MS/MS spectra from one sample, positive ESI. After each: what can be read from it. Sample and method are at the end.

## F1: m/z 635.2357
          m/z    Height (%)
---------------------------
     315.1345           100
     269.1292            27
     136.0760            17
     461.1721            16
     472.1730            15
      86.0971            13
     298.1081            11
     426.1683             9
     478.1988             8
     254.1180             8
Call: Fragments with one fitting formula: 86.0971 C5H12N+. Tentative formulas, best first: C32H35N4O10+ (score 0.18, explains 100%). Retention 9.7 min.

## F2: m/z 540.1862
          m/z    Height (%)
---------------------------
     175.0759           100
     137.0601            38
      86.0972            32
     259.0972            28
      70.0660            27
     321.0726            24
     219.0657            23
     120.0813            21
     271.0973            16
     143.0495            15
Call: Fragments with one fitting formula: 120.0813 C8H10N+, 86.0972 C5H12N+, 70.0660 C4H8N+. Commonly read as 120.0813 (phenylalanine immonium), 86.0972 (leucine or isoleucine immonium), 70.0660 (proline immonium), though other structures fit. Retention 9.7 min.

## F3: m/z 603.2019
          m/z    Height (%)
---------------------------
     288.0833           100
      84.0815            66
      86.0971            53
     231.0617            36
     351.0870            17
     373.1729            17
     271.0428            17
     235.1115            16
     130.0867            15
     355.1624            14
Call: Fragments with one fitting formula: 86.0971 C5H12N+, 84.0815 C5H10N+. Commonly read as 86.0971 (leucine or isoleucine immonium), 84.0815 (lysine or pipecolate immonium), though other structures fit. Retention 9.7 min.

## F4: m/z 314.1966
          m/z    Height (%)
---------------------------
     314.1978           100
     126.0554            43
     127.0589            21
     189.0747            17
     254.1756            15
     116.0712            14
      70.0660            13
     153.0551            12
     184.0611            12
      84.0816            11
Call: Neutral losses: C2H4O2 to 254.1756. Tentative composition C16H28NO5+. A better scan would help confirm this. Retention 9.7 min.

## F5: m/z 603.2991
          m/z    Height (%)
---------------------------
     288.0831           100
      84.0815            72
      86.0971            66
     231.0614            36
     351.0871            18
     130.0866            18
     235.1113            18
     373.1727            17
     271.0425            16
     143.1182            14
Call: C25H43N6O11+; most likely C25H42N6O11 as [M+H]+. No structure assigned. A better scan would help confirm this. Retention 9.7 min.

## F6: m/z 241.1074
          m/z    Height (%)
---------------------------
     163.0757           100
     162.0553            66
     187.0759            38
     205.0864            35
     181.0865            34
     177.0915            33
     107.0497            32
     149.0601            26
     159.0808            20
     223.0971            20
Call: Neutral losses: 2 H2O to 205.0864, 3 H2O to 187.0759, C2H4O2 to 181.0865, CH2O2 + H2O to 177.0915. Fragments with one fitting formula: 107.0497 C7H7O+. Retention 9.7 min.

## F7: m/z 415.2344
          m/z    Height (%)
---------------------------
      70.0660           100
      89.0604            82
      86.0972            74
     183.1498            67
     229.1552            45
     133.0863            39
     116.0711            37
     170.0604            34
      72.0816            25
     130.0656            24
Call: Fragment formulas: 229.1552 C11H21N2O3+, 183.1498 C10H19N2O+, 86.0972 C5H12N+, 70.0660 C4H8N+. C22H31N4O4+; most likely C22H30N4O4 as [M+H]+. No structure assigned. Retention 9.7 min.

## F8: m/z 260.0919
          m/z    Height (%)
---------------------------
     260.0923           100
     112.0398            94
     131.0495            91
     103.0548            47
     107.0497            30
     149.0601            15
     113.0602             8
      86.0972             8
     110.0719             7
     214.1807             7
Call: Neutral losses: C5H7NO3 to 131.0495. Composition C14H14NO4+; not identified further. A better scan would help confirm this. Retention 9.7 min.

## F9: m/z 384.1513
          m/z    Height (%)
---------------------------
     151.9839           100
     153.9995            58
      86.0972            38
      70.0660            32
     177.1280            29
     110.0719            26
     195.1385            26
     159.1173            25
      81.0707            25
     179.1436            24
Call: Fragments with one fitting formula: 159.1173 C12H15+, 110.0719 C5H8N3+, 86.0972 C5H12N+, 81.0707 C6H9+, 70.0660 C4H8N+. Commonly read as 110.0719 (histidine immonium), 86.0972 (leucine or isoleucine immonium), 70.0660 (proline immonium), though other structures fit. Retention 9.7 min.

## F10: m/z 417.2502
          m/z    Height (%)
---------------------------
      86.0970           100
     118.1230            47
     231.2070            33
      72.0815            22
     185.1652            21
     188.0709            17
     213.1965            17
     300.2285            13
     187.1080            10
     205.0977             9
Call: Fragment formulas: 118.1230 C6H16NO+, 86.0970 C5H12N+. Tentatively CCC(C)C(N)C(=O)NC(C(=O)NC(Cc1c[nH]c2ccccc12)C(=O)O)C(C)C or a related isomer (C22H32N4O4, [M+H]+). Retention 9.7 min.

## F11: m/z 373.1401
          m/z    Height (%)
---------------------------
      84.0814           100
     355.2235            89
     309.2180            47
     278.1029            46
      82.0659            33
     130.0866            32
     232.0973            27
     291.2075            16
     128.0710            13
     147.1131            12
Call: Fragments with one fitting formula: 147.1131 C6H15N2O2+, 84.0814 C5H10N+, 82.0659 C5H8N+. Commonly read as 84.0814 (lysine or pipecolate immonium), though other structures fit. Retention 9.7 min.

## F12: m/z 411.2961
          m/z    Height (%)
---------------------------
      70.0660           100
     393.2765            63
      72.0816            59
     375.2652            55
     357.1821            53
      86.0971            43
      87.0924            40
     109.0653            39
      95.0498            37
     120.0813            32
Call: Fragments with one fitting formula: 120.0813 C8H10N+, 109.0653 C7H9O+, 95.0498 C6H7O+, 87.0924 C4H11N2+, 86.0971 C5H12N+, 72.0816 C4H10N+, 70.0660 C4H8N+. Commonly read as 120.0813 (phenylalanine immonium), 86.0971 (leucine or isoleucine immonium), 70.0660 (proline immonium), though other structures fit. Retention 9.7 min.

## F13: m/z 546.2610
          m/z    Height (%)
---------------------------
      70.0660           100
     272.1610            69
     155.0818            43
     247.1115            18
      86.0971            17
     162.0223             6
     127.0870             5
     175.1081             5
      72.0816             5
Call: Fragments with one fitting formula: 86.0971 C5H12N+, 70.0660 C4H8N+. Commonly read as 86.0971 (leucine or isoleucine immonium), 70.0660 (proline immonium), though other structures fit. Tentative formulas, best first: C31H36N3O6+ (score 0.12, explains 92%). Retention 9.7 min.

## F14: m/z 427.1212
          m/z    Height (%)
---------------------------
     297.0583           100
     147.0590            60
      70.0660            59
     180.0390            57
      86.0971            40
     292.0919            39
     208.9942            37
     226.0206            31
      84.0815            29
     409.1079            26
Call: Fragments with one fitting formula: 86.0971 C5H12N+, 84.0815 C5H10N+, 70.0660 C4H8N+. Commonly read as 86.0971 (leucine or isoleucine immonium), 84.0815 (lysine or pipecolate immonium), 70.0660 (proline immonium), though other structures fit. Tentative formulas, best first: C15H27N2O8S2+ (score 0.11, explains 92%). Retention 9.7 min.

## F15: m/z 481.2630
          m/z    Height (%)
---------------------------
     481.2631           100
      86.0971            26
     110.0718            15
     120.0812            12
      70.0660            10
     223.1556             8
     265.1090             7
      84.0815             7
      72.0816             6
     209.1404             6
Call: Fragments with one fitting formula: 120.0812 C8H10N+, 110.0718 C5H8N3+, 86.0971 C5H12N+, 84.0815 C5H10N+, 72.0816 C4H10N+, 70.0660 C4H8N+. Commonly read as 120.0812 (phenylalanine immonium), 110.0718 (histidine immonium), 86.0971 (leucine or isoleucine immonium), though other structures fit. Retention 9.7 min.

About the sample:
Organism or sample type: Mus musculus
Mass spectrometer: Q-Exactive
Study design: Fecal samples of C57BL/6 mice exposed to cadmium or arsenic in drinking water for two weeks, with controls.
Method: nanoLC Q-Exactive positive DDA
Medium: drinking water
Strain: C57BL/6
Time: 2 weeks exposure
Material: feces
Dataset: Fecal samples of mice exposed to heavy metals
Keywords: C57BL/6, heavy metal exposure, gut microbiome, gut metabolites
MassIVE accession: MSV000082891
